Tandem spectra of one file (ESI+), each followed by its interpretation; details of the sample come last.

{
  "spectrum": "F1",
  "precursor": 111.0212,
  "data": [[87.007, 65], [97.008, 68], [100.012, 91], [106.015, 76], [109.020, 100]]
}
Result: Best ion formula, uncertain: C2H8O3P+. This scan alone may not settle the call. Much of the strong signal is not assigned to this ion. RT = 8.4 min

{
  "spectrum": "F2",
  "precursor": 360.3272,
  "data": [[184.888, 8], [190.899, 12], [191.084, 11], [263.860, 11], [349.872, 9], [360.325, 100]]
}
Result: Best ion formula, uncertain: C22H43NNaO+. Another ion of the same compound would help confirm this. RT = 8.4 min

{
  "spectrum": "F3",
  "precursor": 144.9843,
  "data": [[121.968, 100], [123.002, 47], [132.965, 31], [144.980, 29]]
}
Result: The ion is C5H2N2NaS+. This scan alone may not settle the call. Much of the strong signal is not assigned to this ion. RT = 8.4 min

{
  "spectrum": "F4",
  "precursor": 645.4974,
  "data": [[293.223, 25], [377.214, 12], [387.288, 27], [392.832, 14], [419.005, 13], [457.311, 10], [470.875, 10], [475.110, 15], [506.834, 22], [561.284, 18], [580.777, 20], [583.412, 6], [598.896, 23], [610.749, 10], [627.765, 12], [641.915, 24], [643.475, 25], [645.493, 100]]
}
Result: Best ion formula, uncertain: C34H70NaO9+. Another ion of the same compound would help confirm this. Much of the strong signal is not assigned to this ion. RT = 8.5 min

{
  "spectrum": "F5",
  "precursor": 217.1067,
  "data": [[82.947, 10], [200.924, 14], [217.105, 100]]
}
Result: Likely inorganic or metal-containing ion. This scan alone may not settle the call. RT = 8.5 min

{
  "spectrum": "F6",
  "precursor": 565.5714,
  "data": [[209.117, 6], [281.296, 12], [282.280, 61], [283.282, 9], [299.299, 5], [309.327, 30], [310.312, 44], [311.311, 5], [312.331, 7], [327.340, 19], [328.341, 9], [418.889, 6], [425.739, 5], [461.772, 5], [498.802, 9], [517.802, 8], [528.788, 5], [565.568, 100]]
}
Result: Likely N-[2-(hexadecanoylamino)ethyl]octadecanamide, CCCCCCCCCCCCCCCCCC(=O)NCCNC(=O)CCCCCCCCCCCCCCC or a close isomer (C36H72N2O2, [M+H]+). This scan alone may not settle the call. RT = 8.7 min.
Fragment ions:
m/z 565.568 C36H73N2O2+ precursor
m/z 327.340 C20H43N2O+
m/z 310.312 C20H40NO+
m/z 309.327 C20H41N2+
m/z 282.280 C18H36NO+
m/z 281.296 C18H37N2+
Structure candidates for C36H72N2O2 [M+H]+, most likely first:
N-[2-(hexadecanoylamino)ethyl]octadecanamide, CCCCCCCCCCCCCCCCCC(=O)NCCNC(=O)CCCCCCCCCCCCCCC: 73%
other: 27%

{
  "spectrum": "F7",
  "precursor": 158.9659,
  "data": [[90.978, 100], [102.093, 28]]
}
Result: Likely salt cluster ion: C2H2O4Na3+. This scan alone may not settle the call. RT = 8.7 min

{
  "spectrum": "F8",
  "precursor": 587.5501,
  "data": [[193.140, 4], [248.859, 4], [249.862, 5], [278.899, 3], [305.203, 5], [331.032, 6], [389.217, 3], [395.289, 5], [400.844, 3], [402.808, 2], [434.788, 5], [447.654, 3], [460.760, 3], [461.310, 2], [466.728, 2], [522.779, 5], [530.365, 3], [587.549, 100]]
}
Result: The ion is C36H72N2NaO2+. Another ion of the same compound would help confirm this. RT = 8.8 min

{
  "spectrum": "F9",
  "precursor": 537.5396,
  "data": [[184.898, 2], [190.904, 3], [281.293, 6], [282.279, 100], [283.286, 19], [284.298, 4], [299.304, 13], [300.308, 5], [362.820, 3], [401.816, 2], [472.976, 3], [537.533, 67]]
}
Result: Tentatively N-[2-(hexadecanoylamino)ethyl]hexadecanamide, CCCCCCCCCCCCCCCC(=O)NCCNC(=O)CCCCCCCCCCCCCCC or a related isomer (C34H68N2O2, [M+H]+). Likely class: Fatty Acyls. RT = 8.9 min.
Fragment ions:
m/z 537.533 C34H69N2O2+ precursor
m/z 299.304 C18H39N2O+
m/z 284.298 C18H38NO+
m/z 282.279 C18H36NO+
m/z 281.293 C18H37N2+
Structure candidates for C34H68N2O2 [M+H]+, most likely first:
N-[2-(hexadecanoylamino)ethyl]hexadecanamide, CCCCCCCCCCCCCCCC(=O)NCCNC(=O)CCCCCCCCCCCCCCC: 66%
other: 34%

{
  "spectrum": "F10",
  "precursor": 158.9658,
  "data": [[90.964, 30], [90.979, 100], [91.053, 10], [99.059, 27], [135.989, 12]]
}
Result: Likely salt cluster ion: C2H2O4Na3+. This scan alone may not settle the call. RT = 8.9 min

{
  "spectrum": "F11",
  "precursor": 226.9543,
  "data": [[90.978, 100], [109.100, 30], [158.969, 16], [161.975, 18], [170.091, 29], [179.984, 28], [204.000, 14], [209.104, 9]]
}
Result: Likely salt cluster ion: C3HO4F3Na3+. This scan alone may not settle the call. RT = 8.9 min

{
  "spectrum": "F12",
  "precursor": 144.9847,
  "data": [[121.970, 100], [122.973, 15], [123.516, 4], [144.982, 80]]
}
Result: Best ion formula, uncertain: C5H2N2NaS+. This scan alone may not settle the call. Much of the strong signal is not assigned to this ion. RT = 8.9 min

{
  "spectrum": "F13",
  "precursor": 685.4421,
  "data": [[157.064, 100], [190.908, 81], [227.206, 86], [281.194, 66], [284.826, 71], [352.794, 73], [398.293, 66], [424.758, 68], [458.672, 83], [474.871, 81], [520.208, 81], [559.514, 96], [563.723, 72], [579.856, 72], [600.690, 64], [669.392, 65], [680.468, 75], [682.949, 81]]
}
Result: Best ion formula, uncertain: C42H63NaO4P+. Another ion of the same compound would help confirm this. RT = 8.9 min

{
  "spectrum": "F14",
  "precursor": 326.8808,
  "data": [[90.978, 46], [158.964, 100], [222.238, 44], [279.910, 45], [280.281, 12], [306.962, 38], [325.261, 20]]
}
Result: Likely inorganic or metal-containing ion. This scan alone may not settle the call. RT = 8.9 min

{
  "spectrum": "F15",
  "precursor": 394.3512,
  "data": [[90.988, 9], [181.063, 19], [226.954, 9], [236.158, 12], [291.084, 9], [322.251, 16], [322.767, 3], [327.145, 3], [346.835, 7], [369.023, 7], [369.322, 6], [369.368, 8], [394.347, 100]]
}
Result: Best ion formula, uncertain: C28H44N+. This scan alone may not settle the call. RT = 9.0 min

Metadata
Organism: Homo sapiens
Mass spectrometer: maXis
Run details: method: C18 reverse phase, ESI positive, maXis; extract: ethanol-water 1:1; material: facial skin swab; clinical group: healthy
Study: Shiseido skin samples
Repository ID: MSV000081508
